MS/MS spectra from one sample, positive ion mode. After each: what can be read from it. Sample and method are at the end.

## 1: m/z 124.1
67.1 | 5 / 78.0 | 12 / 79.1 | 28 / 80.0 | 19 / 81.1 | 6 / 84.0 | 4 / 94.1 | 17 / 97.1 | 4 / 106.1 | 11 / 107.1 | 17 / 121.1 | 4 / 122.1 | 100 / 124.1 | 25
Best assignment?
The ion is C6H10N3+. This scan alone may not settle the call. Observed at 29.6 min.

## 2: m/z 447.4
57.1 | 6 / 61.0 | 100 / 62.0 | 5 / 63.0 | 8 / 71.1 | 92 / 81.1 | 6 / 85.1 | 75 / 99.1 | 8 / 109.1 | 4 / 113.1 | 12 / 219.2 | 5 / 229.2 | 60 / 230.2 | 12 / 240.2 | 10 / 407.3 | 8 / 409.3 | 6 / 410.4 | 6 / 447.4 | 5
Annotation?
Tentative composition C26H55OS2+. Observed at 29.7 min.
Structure candidates for C26H54OS2 [M+H]+, most likely first: CCCCCCCCCCCCSCCS(=O)CCCCCCCCCCCC (in silico): 0.09 | CCCCCCCCCCCCSCCSCCCCCCCCCCCCO (in silico): 0.03 | none of these: 0.88

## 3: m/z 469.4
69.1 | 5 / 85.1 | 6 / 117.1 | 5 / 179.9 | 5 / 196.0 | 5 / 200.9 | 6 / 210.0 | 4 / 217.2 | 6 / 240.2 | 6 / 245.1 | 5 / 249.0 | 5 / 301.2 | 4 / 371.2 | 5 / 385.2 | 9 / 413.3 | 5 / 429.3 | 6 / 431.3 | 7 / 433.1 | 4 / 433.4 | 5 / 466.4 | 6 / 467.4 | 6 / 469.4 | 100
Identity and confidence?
Tentative composition C26H54NaOS2+. Another ion of the same compound would help confirm this. Observed at 29.6 min.

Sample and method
Acquired on: maXis
Study design: Paired omics dataset of Pseudomonas, Streptomyces and Nocardia strains grown in different media, with medium controls and blanks. Metabolites were profiled by LC-MS for molecular networking.
Run type: blank
Study: Dataset Creation from GNPS Molcular Networking - Pseudomonas, streptomycetes, and Nocardia spp.
